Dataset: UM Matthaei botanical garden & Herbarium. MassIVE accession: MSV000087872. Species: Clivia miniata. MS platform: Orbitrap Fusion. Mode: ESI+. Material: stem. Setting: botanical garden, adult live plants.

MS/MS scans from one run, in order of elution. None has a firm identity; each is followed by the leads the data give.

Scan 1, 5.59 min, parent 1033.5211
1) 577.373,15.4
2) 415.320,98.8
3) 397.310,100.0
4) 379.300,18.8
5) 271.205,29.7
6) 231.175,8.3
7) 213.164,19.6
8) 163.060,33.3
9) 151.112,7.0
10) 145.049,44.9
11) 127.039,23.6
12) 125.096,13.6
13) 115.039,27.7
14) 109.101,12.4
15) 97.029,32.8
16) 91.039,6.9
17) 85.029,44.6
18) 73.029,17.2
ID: Fragment formulas: 415.320 C27H43O3+, 397.310 C27H41O2+. Tentatively CC(CCC1(O)OC2CC3C4CC=C5CC(OC6OC(CO)C(OC7OC(CO)C(O)C(OC8OCC(O)C(O)C8O)C7O)C(O)C6O)CCC5(C)C4CCC3(C)C2C1C)COC1OC(CO)C(O)C(O)C1O or a related isomer (C50H82O23, [M+H-H2O]+). Confidence 0.51.
Chance of each structure: CC(CCC1(O)OC2CC3C4CC=C5CC(OC6OC(CO)C(OC7OC(CO)C(O)C(OC8OCC(O)C(O)C8O)C7O)C(O)C6O)CCC5(C)C4CCC3(C)C2C1C)COC1OC(CO)C(O)C(O)C1O as [M+H-H2O]+, p=0.07; CC(CO)CCC1(O)OC2CC3C4CC=C5CC(OC6OC(CO)C(OC7OC(CO)C(O)C(OC8OCC(O)C(O)C8O)C7OC7OC(CO)C(O)C(O)C7O)C(O)C6O)CCC5(C)C4CCC3(C)C2C1C as [M+H-H2O]+, p=0.04; CC1CCC2(OC1)OC1CC3C4CC=C5CC(OC6OC(CO)C(OC7OC(CO)C(O)C(OC8OCC(O)C(O)C8O)C7OC7OC(CO)C(O)C(O)C7O)C(O)C6O)CCC5(C)C4CCC3(C)C1C2C as [M+H]+, p=0.04; none of these, p=0.85

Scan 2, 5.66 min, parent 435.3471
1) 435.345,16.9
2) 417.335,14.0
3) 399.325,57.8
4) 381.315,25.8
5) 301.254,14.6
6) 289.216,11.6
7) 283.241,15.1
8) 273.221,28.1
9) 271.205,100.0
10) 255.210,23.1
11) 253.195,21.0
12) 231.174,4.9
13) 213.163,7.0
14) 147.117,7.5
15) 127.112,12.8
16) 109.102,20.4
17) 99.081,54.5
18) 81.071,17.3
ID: Mass differences fit 2 H2O to 399.325, 3 H2O to 381.315. Assigned ions: 399.325 C27H43O2+, 273.221 C19H29O+, 99.081 C6H11O+. Composition C27H47O4+; not identified further. Class: Steroids and steroid derivatives. Confidence 1.00.

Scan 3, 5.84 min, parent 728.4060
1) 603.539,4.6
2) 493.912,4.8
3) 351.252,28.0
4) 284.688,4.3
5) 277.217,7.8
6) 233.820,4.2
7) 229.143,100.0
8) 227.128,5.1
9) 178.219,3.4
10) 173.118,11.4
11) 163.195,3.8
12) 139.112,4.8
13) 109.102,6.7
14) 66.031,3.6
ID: Low-mass fragments fit 173.118 C9H17O3+, 109.102 C8H13+. Ranked ion formulas (unconfirmed): C33H62NO16+ (67% of fragment height). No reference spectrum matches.

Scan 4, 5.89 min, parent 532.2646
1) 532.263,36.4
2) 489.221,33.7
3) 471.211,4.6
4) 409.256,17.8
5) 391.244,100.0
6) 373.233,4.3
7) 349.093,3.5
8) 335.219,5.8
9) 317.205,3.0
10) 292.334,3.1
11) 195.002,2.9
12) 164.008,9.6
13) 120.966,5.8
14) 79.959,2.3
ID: Mass differences fit C2H8NO4P to 391.244. Assigned ions: 489.221 C21H39NaO9P+, 391.244 C21H36NaO5+. A weak lead: LPE 18:2;O2, C23H44NO9P, [M+Na]+. Confidence 0.76.

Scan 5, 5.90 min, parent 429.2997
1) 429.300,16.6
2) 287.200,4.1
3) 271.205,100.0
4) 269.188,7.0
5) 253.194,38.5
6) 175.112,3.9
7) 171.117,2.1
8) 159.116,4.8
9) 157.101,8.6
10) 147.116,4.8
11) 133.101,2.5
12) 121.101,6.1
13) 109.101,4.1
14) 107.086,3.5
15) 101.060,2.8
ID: Fragment formulas: 271.205 C19H27O+, 253.194 C19H25+. Likely formula C27H40O4 ([M+H]+, ion C27H41O4+). Class: Steroids and steroid derivatives. Confidence 0.84.

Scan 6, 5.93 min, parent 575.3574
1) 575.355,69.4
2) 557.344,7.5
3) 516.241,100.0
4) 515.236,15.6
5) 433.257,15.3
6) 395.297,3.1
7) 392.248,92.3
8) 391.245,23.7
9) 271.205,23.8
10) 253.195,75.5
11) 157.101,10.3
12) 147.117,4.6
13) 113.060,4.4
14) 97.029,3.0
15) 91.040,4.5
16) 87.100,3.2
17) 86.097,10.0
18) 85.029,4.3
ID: Low-mass fragments fit 157.101 C12H13+, 86.097 C5H12N+. Formula: undetermined. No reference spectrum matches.

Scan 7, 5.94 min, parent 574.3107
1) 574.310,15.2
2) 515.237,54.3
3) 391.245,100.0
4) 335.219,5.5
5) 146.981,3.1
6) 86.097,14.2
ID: Mass differences fit C3H9N to 515.237. Fragment formulas: 515.237 C23H41NaO9P+, 391.245 C21H36NaO5+. A weak lead: LPC 18:2;O2, C26H50NO9P, [M+Na]+. Confidence 0.66.

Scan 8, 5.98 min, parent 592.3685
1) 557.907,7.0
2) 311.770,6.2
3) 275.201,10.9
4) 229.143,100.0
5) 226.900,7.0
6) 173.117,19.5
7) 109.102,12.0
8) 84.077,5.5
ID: Ranked ion formulas (unconfirmed): C29H54NO11+ (68% of fragment height). Under C29H54NO11+: main product ions: 229.143 C12H21O4+, 173.117 C9H17O3+. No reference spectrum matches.

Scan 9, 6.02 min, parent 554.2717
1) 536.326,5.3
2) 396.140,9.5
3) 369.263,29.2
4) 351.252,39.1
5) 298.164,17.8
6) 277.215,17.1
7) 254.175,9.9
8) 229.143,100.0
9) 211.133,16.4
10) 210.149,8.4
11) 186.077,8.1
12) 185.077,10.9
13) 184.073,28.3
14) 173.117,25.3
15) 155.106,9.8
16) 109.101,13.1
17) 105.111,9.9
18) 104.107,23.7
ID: Low-mass fragments fit 109.101 C8H13+, 104.107 C5H14NO+. Formula: undetermined. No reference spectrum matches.

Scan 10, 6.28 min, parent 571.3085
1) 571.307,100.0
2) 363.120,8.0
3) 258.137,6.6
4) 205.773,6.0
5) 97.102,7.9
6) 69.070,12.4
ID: Likely formula C27H48O11 ([M+Na]+, ion C27H48NaO11+). A better scan would help confirm this. Confidence 0.89.

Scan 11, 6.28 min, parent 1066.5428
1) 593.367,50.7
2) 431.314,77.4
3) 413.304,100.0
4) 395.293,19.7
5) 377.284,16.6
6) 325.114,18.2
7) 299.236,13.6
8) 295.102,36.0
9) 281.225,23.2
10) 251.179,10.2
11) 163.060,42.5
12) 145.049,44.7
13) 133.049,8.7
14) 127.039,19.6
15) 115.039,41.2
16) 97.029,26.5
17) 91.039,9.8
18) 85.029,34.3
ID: Tentatively Terrestrosin D, CC1CCC2(OC1)OC1CC3C4CCC5CC(OC6OC(CO)C(OC7OC(CO)C(O)C(OC8OCC(O)C(O)C8O)C7OC7OC(CO)C(O)C(O)C7O)C(O)C6O)CCC5(C)C4CC(=O)C3(C)C1C2C or a related isomer (C50H80O23, [M+NH4]+). Class: Steroids and steroid derivatives. Confidence 0.54.

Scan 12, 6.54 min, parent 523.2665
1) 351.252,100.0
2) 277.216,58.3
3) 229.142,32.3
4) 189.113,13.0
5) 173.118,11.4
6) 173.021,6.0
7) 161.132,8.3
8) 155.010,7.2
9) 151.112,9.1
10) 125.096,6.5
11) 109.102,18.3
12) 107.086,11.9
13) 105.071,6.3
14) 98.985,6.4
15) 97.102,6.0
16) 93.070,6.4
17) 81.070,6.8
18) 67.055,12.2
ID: Peaks explained: 351.252 C21H35O4+, 277.216 C18H29O2+, 109.102 C8H13+. Best ion formula, uncertain: C24H44O10P+.

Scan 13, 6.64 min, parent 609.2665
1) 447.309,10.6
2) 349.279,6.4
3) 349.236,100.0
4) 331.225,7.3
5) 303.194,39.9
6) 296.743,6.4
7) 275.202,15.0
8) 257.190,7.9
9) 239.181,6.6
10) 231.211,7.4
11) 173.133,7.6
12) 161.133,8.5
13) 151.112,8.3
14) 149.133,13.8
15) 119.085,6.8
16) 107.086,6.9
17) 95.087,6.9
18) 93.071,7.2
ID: Fragment formulas: 303.194 C17H28NaO3+, 275.202 C18H27O2+. Best ion formula, uncertain: C32H42NaO10+. Confidence 0.60.

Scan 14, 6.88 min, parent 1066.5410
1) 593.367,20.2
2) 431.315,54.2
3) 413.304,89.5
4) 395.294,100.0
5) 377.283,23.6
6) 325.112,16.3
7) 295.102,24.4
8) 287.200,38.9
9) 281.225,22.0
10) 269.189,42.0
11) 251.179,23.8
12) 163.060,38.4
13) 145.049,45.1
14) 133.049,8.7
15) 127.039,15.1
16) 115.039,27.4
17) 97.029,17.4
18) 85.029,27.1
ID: Peaks explained: 431.315 C27H43O4+, 413.304 C27H41O3+, 395.294 C27H39O2+, 145.049 C6H9O4+. Tentatively Terrestrosin D, CC1CCC2(OC1)OC1CC3C4CCC5CC(OC6OC(CO)C(OC7OC(CO)C(O)C(OC8OCC(O)C(O)C8O)C7OC7OC(CO)C(O)C(O)C7O)C(O)C6O)CCC5(C)C4CC(=O)C3(C)C1C2C or a related isomer (C50H80O23, [M+NH4]+). Class: Steroids and steroid derivatives. Confidence 0.53.

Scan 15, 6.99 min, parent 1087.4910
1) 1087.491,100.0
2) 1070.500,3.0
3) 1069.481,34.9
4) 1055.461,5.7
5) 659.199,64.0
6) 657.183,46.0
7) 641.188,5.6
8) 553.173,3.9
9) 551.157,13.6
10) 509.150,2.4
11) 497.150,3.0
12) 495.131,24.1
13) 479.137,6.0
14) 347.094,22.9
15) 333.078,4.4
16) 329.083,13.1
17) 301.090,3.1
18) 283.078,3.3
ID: Mass differences fit H2O to 1069.481. Peaks explained: 1069.481 C50H78NaO23+, 659.199 C23H40NaO20+, 657.183 C23H38NaO20+. Likely formula C50H80O24 ([M+Na]+, ion C50H80NaO24+). Class: Steroids and steroid derivatives. Confidence 0.81.
